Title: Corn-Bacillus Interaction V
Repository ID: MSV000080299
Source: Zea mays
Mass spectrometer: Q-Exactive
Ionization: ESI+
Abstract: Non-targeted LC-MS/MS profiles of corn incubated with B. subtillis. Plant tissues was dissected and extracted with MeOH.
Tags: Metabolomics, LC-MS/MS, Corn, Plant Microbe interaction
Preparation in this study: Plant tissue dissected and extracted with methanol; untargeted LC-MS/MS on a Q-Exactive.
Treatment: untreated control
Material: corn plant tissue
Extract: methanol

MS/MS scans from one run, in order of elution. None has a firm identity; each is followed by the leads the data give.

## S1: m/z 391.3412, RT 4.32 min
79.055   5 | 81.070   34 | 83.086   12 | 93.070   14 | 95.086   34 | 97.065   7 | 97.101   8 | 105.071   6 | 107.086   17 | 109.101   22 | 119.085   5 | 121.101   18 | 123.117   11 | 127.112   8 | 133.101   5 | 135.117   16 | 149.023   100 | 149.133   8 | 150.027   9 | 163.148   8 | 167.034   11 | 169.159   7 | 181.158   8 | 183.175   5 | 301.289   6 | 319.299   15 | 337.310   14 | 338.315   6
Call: Mass differences fit 3 H2O to 337.310. Small ions: 163.148 C12H19+, 149.133 C11H17+, 135.117 C10H15+, 133.101 C10H13+, 123.117 C9H15+, 121.101 C9H13+, 109.101 C8H13+, 107.086 C8H11+, 105.071 C8H9+, 97.101 C7H13+, 95.086 C7H11+, 93.070 C7H9+, 83.086 C6H11+, 81.070 C6H9+, 79.055 C6H7+.

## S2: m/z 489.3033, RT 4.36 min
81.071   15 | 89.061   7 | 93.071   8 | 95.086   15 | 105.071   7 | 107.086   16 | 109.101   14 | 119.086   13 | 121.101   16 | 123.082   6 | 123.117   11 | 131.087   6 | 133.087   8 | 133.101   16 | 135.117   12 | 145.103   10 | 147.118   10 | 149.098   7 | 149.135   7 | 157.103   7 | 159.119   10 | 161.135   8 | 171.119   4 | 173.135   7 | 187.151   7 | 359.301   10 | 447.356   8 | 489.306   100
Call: Small ions: 135.117 C10H15+, 133.101 C10H13+, 123.117 C9H15+, 123.082 C8H11O+, 121.101 C9H13+, 119.086 C9H11+, 109.101 C8H13+, 107.086 C8H11+, 105.071 C8H9+, 95.086 C7H11+, 93.071 C7H9+, 89.061 C4H9O2+, 81.071 C6H9+. Often a marker: 89.061 (polyethylene glycol unit); isomers are possible.

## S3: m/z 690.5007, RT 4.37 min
80.055   2 | 81.071   2 | 87.044   10 <C4H7O2+> | 87.081   2 | 89.060   16 <C4H9O2+> | 93.071   2 | 95.086   2 | 97.065   30 <C6H9O+> | 101.097   2 | 102.068   6 | 109.102   2 | 115.075   100 <C6H11O2+> | 116.079   10 | 117.092   7 <C6H13O2+> | 119.087   2 | 121.103   2 | 133.086   18 <C6H13O3+> | 137.097   2 | 140.070   3 | 146.095   3 | 173.119   2 | 175.135   2 | 177.115   6 | 236.150   4 <C10H22NO5+> | 409.325   2 | 447.355   8 | 575.516   7 | 594.930   2
Call: Likely formula C33H68O13 ([M+NH4]+, ion C33H72NO13+). This scan alone may not settle the call.

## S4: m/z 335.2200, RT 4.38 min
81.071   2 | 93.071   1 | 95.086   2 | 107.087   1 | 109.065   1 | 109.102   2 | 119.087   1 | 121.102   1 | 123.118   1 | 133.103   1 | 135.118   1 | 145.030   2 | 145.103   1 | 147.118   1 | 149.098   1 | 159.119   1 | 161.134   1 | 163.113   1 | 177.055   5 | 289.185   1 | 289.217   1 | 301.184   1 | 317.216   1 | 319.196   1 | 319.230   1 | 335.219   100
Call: Composition C18H32NaO4+; not identified further. This ion alone may not settle the call.

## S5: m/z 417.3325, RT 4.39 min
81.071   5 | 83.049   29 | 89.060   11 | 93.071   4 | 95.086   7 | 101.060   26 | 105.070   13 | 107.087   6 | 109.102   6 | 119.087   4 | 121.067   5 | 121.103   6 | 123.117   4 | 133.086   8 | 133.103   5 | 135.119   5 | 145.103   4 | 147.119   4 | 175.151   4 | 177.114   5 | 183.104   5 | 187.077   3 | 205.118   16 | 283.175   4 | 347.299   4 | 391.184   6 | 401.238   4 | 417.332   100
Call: Small ions: 123.117 C9H15+, 121.103 C9H13+, 119.087 C9H11+, 109.102 C8H13+, 107.087 C8H11+, 105.070 C8H9+, 95.086 C7H11+, 93.071 C7H9+, 89.060 C4H9O2+, 81.071 C6H9+. Often a marker: 89.060 (polyethylene glycol unit); isomers are possible. Tentative formulas, best first: C22H45N2O5+ 0.27.

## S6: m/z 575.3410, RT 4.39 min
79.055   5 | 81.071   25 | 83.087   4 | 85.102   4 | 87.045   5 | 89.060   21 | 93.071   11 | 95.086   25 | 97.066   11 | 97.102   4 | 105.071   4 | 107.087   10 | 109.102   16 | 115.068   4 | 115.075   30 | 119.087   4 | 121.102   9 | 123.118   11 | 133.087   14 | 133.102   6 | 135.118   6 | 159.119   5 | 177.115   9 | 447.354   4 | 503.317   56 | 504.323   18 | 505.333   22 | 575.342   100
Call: Small ions: 135.118 C10H15+, 133.102 C10H13+, 123.118 C9H15+, 121.102 C9H13+, 119.087 C9H11+, 109.102 C8H13+, 107.087 C8H11+, 105.071 C8H9+, 97.102 C7H13+, 97.066 C6H9O+, 95.086 C7H11+, 93.071 C7H9+, 89.060 C4H9O2+, 87.045 C4H7O2+, 85.102 C6H13+, 83.087 C6H11+, 81.071 C6H9+, 79.055 C6H7+. Often a marker: 89.060 (polyethylene glycol unit); isomers are possible.

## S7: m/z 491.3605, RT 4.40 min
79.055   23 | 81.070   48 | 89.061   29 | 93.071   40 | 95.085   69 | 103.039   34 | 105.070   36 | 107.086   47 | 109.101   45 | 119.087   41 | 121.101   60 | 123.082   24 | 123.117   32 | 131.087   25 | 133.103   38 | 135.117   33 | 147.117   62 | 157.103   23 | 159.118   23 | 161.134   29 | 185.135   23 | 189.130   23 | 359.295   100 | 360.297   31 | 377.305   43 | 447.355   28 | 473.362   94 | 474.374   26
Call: Small ions: 147.117 C11H15+, 135.117 C10H15+, 123.117 C9H15+, 121.101 C9H13+, 109.101 C8H13+, 107.086 C8H11+, 105.070 C8H9+, 103.039 C4H7O3+, 95.085 C7H11+, 93.071 C7H9+, 89.061 C4H9O2+, 81.070 C6H9+, 79.055 C6H7+. Often a marker: 89.061 (polyethylene glycol unit); isomers are possible.

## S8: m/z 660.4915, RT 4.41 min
81.071   1 | 87.045   2 | 89.060   8 <C4H9O2+> | 95.086   2 | 99.081   2 | 101.061   10 <C5H9O2+> | 102.069   2 | 103.039   10 <C4H7O3+> | 103.075   100 <C5H11O2+> | 104.043   1 | 104.080   6 | 109.102   1 | 115.077   6 <C6H11O2+> | 117.091   26 <C6H13O2+> | 118.095   1 | 133.087   6 <C6H13O3+> | 161.117   38 <C8H17O3+> | 162.122   2 | 175.121   2 | 175.135   7 | 177.114   1 | 219.162   4 | 233.177   2 | 274.279   2 | 409.166   3 | 447.354   6 | 475.435   1 | 569.896   1
Call: Likely formula C32H66O12 ([M+NH4]+, ion C32H70NO12+).
Possible structures for C32H66O12 [M+NH4]+ (probability): CC(O)COC(C)COC(C)COC(C)COC(C)COC(C)COC(C)COC(C)COC(C)COC(C)COCCO (in silico), p=8%; CC(CO)OCC(C)OCC(C)OCC(C)OCC(C)OCC(C)OCC(C)OCC(C)OCC(C)OCC(C)OCCO (in silico), p=4%; CCOCC(O)COC(C)COC(C)COC(C)COC(C)COC(C)COC(C)COC(C)COC(C)COC(C)CO, p=4%; COCCOCCOC(C)COC(C)COC(C)COC(C)COC(C)COC(C)COC(C)COC(C)COCCOC (in silico), p=3%; other, p=81%

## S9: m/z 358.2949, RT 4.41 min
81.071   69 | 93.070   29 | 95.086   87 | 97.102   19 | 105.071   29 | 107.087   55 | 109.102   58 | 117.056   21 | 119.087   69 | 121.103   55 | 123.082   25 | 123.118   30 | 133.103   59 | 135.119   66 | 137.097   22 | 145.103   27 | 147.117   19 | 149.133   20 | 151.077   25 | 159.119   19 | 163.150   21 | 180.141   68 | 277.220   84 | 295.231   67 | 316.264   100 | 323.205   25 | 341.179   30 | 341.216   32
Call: Tentative composition C20H40NO4+. This scan alone may not settle the call. Some main peaks are unassigned, so the spectrum may be mixed.

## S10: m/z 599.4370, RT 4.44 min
81.071   1 | 87.044   1 | 97.065   3 | 99.080   5 <C6H11O+> | 101.096   4 | 115.075   12 <C6H11O2+> | 117.091   100 <C6H13O2+> | 118.094   7 | 159.140   1 | 175.112   1 | 175.133   26 <C9H19O3+> | 176.137   3 | 233.175   7 <C12H25O4+> | 234.182   1 | 447.347   10 | 448.350   4
Call: [M+H]+ of C30H62O11; best candidate, uncertain: PPG (10), CC(O)COC(C)COC(C)COC(C)COC(C)COC(C)COC(C)COC(C)COC(C)COC(C)CO. Class: Organooxygen compounds.
Possible structures for C30H62O11 [M+H]+ (probability): PPG (10), CC(O)COC(C)COC(C)COC(C)COC(C)COC(C)COC(C)COC(C)COC(C)COC(C)CO, p=51%; CC(O)COC(C)COC(C)COC(C)COC(C)COCC(C)OCC(C)OCC(C)OCC(C)OCC(C)O, p=9%; other, p=40%

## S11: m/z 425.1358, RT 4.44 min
79.055   2 <C6H7+> | 81.071   6 <C6H9+> | 89.060   2 <C4H9O2+> | 90.977   3 | 95.086   6 <C7H11+> | 97.065   2 <C6H9O+> | 99.081   6 <C6H11O+> | 103.039   11 <C4H7O3+> | 105.071   5 <C8H9+> | 107.087   6 <C8H11+> | 115.076   5 <C6H11O2+> | 117.092   7 <C6H13O2+> | 119.087   7 <C9H11+> | 121.102   4 <C9H13+> | 123.081   2 <C8H11O+> | 123.118   2 <C9H15+> | 133.088   5 | 133.102   2 <C10H13+> | 135.117   3 <C10H15+> | 147.119   6 | 157.103   2 | 157.122   12 <C9H17O2+> | 159.119   2 | 171.119   2 | 173.134   4 | 175.114   2 | 232.931   5 | 425.137   100 <precursor>
Call: Tentative composition C20H27KNaO6+. This ion alone may not settle the call.

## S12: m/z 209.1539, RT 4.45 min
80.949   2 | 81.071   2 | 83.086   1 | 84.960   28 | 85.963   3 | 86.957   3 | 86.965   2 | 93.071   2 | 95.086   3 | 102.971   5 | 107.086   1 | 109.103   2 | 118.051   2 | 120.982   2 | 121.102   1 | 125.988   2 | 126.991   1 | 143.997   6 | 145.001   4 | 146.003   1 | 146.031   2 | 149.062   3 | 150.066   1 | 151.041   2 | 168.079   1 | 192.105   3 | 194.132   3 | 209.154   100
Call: Tentative composition C13H21O2+. This ion alone may not settle the call.

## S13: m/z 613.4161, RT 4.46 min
97.066   3 | 103.075   15 <C5H11O2+> | 115.076   9 <C6H11O2+> | 117.056   2 | 117.091   11 <C6H13O2+> | 131.070   100 <C6H11O3+> | 132.075   7 | 140.068   4 | 175.135   3 | 189.115   3 | 447.345   5 <C28H47O4+>
Call: Likely formula C30H60O12 ([M+H]+, ion C30H61O12+).
Possible structures for C30H60O12 [M+H]+ (probability): CC(O)COC(C)COC(C)COC(C)COC(C)COC(C)COC(C)COC(C)COC(C)COC(C)C(=O)O (in silico), p=14%; CC(O)COC(C)COC(C)COC(C)COC(C)COC(C)COC(C)COC(C)COC(C)COCCC(=O)O, p=12%; other, p=74%

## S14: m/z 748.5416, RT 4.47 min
87.044   5 <C4H7O2+> | 89.060   55 <C4H9O2+> | 90.063   2 | 103.076   3 | 105.092   2 | 117.091   4 <C6H13O2+> | 133.086   100 <C6H13O3+> | 134.089   6 | 175.135   2 | 191.128   16 <C9H19O4+> | 192.134   2 | 249.169   2 | 447.353   2
Call: Tentative composition C36H78NO14+.

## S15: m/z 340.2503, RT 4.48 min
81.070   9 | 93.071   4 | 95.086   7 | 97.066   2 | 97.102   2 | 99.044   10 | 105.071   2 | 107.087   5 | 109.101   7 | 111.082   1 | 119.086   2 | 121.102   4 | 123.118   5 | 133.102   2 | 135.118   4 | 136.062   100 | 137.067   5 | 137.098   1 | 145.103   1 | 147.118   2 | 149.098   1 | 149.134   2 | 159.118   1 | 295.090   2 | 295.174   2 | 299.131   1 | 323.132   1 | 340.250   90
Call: Tentative formulas, best first: C19H34NO4+ 0.59. If C19H34NO4+: fragments: 123.118 C9H15+, 121.102 C9H13+, 109.101 C8H13+, 107.087 C8H11+, 99.044 C5H7O2+, 95.086 C7H11+, 93.071 C7H9+, 81.070 C6H9+.

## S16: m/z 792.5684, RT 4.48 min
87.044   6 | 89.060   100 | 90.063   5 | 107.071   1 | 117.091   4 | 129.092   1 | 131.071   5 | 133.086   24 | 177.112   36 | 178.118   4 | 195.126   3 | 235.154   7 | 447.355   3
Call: Small ions: 89.060 C4H9O2+, 87.044 C4H7O2+. Often a marker: 89.060 (polyethylene glycol unit); isomers are possible.

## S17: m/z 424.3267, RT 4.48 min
81.070   22 <C6H9+> | 83.086   4 | 93.071   6 <C7H9+> | 95.085   12 <C7H11+> | 97.066   9 <C6H9O+> | 99.081   34 <C6H11O+> | 101.096   12 <C6H13O+> | 103.040   7 <C4H7O3+> | 107.087   9 <C8H11+> | 109.102   9 <C8H13+> | 115.075   37 <C6H11O2+> | 117.091   22 <C6H13O2+> | 119.087   6 <C9H11+> | 121.103   7 | 123.118   7 | 133.103   8 | 135.118   4 | 145.103   7 <C11H13+> | 147.119   8 | 157.122   100 <C9H17O2+> | 158.126   12 | 159.119   7 | 175.135   9 | 198.186   5 <C12H24NO+> | 215.167   7 | 285.225   3 | 407.309   8 | 424.323   9 <precursor>
Call: [M+NH4]+ of C21H42O7; best candidate, uncertain: C=CCOCC(C)OCC(C)OCC(C)OCC(C)OCC(C)OCC(C)O. Class: Organooxygen compounds.
Possible structures for C21H42O7 [M+NH4]+ (probability): C=CCOCC(C)OCC(C)OCC(C)OCC(C)OCC(C)OCC(C)O, p=58%; other, p=42%

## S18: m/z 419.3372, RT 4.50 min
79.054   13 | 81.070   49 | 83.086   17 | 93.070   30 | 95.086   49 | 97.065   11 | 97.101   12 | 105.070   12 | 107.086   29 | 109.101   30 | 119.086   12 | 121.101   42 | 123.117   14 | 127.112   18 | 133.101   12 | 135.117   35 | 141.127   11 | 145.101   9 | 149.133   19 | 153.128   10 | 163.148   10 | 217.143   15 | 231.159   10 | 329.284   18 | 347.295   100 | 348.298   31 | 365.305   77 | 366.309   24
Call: Mass differences fit 3 H2O to 365.305. Small ions: 163.148 C12H19+, 149.133 C11H17+, 145.101 C11H13+, 135.117 C10H15+, 133.101 C10H13+, 123.117 C9H15+, 121.101 C9H13+, 119.086 C9H11+, 109.101 C8H13+, 107.086 C8H11+, 105.070 C8H9+, 97.101 C7H13+, 95.086 C7H11+, 93.070 C7H9+, 83.086 C6H11+, 81.070 C6H9+, 79.054 C6H7+. Tentative formulas, best first: C23H47O6+ 0.34; C24H43N4O2+ 0.10.

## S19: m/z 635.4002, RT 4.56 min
83.050   2 | 85.066   2 | 87.045   2 | 89.061   4 <C4H9O2+> | 93.071   2 | 95.087   3 <C7H11+> | 97.102   2 | 103.040   2 <C4H7O3+> | 105.071   2 | 107.086   2 <C8H11+> | 109.102   2 | 111.046   2 | 115.077   2 | 117.092   2 | 119.087   3 <C9H11+> | 133.088   7 | 133.103   2 | 135.118   2 | 140.069   2 | 145.103   2 | 260.200   2 | 447.353   3 | 459.354   2 | 470.904   2 | 563.377   58 | 564.380   19 | 619.419   7 | 635.399   100 <precursor>
Call: Likely formula C30H60O12 ([M+Na]+, ion C30H60NaO12+). This ion alone may not settle the call.
